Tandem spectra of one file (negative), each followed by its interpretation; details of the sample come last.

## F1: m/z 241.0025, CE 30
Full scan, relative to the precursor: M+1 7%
Dominant (over 70%): 71.013 [C3H3O2- (C3H6O6S lost)]
Minor (10 to 30%): 59.013 [C2H3O2- (C4H6O6S lost)], 168.980 [C3H5O6S- (C3H4O2 lost)]
Trace (up to 10%): 124.995, 142.964 [CH3O6S- (C5H6O2 lost)]
Best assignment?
Ion formula probably C6H9O8S-. This ion alone may not settle the call. Retention time: 3.1 min.

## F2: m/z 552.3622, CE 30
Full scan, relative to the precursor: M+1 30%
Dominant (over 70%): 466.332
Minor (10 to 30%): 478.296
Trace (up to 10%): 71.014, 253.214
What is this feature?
Candidate ion formulas, none certain: C27H55NO8P-, score 0.62. If C27H55NO8P-: fragment formulas: 478.296 C23H45NO7P-, 466.332 C23H49NO6P-, 253.214 C16H29O2-, 71.014 C3H3O2-. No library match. Retention time: 3.1 min.

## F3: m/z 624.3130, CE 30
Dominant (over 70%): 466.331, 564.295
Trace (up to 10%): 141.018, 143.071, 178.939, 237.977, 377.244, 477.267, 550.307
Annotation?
Losses from the precursor: C2H4O2 to 564.295. Candidate ion formulas, none certain: C28H51NO12P-, score 0.31. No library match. Retention time: 3.2 min.

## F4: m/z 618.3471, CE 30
Dominant (over 70%): 325.200 [C18H29O5-], 544.310
Major (30 to 70%): 438.297
Minor (10 to 30%): 218.105 [C9H16NO5-], 499.258 [C23H45ClO7P- (C5H13NO2 lost)], 536.270 [C22H48ClNO9P- (C6H10 lost)], 546.296 [C24H50ClNO8P- (C4H8O lost)]
Trace (up to 10%): 72.991 [C2HO3-], 339.214, 544.356 [C26H56ClNO6P- (C2H2O3 lost)]
Annotation?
Ion formula probably C28H58ClNO9P-. This ion alone may not settle the call. Retention time: 3.2 min.

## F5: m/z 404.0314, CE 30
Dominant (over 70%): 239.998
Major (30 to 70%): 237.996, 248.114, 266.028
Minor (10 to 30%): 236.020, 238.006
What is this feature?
No formula scored well. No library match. Retention time: 3.2 min.

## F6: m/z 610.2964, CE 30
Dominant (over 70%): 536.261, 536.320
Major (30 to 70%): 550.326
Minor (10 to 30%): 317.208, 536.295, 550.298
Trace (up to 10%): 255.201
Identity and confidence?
Ion formula probably C25H48F3NO10P-. This ion alone may not settle the call. The spectrum may be mixed. Retention time: 3.3 min.

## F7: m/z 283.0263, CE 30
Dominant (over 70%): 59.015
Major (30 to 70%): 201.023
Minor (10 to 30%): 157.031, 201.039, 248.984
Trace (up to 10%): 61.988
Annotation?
Fragments with one fitting formula: 59.015 C2H3O2-. Candidate ion formulas, none certain: C12H11O6S-, score 0.24. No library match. The spectrum may be mixed. Retention time: 3.3 min.

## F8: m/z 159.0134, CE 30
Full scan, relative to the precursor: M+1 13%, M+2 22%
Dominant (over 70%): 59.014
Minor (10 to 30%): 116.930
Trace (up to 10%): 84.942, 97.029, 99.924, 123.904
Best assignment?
Fragments with one fitting formula: 59.014 C2H3O2-. Candidate ion formulas, none certain: C6H7O3S-, score 0.34. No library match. Retention time: 3.3 min.

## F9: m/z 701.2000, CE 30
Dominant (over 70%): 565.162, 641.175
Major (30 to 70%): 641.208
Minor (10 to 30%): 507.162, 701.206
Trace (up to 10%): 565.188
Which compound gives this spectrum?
Losses from the precursor: C2H4O2 to 641.175. Candidate ion formulas, none certain: C41H33O11-, score 0.25. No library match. Retention time: 3.3 min.

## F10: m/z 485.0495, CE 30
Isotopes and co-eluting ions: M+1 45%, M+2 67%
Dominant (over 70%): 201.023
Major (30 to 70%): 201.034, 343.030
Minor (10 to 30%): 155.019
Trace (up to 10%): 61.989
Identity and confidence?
Candidate ion formulas, none certain: C20H19Cl2N2O8-, score 0.08. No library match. Retention time: 3.3 min.

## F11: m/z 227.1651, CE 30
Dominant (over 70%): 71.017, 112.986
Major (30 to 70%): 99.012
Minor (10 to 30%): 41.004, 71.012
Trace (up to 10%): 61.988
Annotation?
Fragments with one fitting formula: 71.012 C3H3O2-, 41.004 C2HO-. No formula scored well. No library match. The spectrum may be mixed. Retention time: 3.4 min.

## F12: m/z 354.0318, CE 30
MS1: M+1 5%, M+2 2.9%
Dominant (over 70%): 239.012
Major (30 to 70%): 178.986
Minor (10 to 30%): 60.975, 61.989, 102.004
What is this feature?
Candidate ion formulas, none certain: C14H13ClN3O4S-, score 0.15. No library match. Retention time: 3.4 min.

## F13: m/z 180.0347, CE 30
Dominant (over 70%): 79.957
Major (30 to 70%): 59.014 [C2H3O2- (C3H7NO2S lost)]
Which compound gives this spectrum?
Ion C5H10NO4S-, likely [M-H]- of C5H11NO4S; structure open. This scan alone may not settle the call. Retention time: 3.4 min.
Structure candidates for C5H11NO4S [M-H]-, most likely first: Acamprosate, CC(=O)NCCCS(=O)(=O)O, p=40%; 2-(propanoylamino)ethanesulfonic acid, CCC(=O)NCCS(=O)(=O)O, p=9%; not listed, p=51%

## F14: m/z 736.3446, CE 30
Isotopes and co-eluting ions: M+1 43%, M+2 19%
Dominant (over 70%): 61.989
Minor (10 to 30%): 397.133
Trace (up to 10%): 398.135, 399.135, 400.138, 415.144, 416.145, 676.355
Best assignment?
Candidate ion formulas, none certain: C30H59NO17P-, score 0.35. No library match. Retention time: 3.4 min.

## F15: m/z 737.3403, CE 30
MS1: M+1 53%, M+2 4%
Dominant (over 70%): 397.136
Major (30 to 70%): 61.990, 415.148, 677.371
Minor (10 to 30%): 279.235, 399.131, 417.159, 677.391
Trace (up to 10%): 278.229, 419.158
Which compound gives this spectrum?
Candidate ion formulas, none certain: C36H54N2O12P-, score 0.11. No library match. Retention time: 3.5 min.

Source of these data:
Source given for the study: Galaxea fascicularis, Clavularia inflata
Instrument: ABI Sciex 6600 TripleTOF
Study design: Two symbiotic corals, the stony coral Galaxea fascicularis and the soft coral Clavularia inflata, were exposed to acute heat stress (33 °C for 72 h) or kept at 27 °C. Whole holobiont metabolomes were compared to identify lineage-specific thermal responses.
Preparation in this study: Frozen holobiont ground, extracted with methanol/acetonitrile/water (2:2:1), dried, reconstituted in acetonitrile/water; HILIC (BEH Amide) LC-MS/MS on TripleTOF 6600, IDA, positive and negative modes.
Method: HILIC, negative mode
Material: whole coral holobiont
Time: 72 h
Treatment: heat stress (33 °C)
Data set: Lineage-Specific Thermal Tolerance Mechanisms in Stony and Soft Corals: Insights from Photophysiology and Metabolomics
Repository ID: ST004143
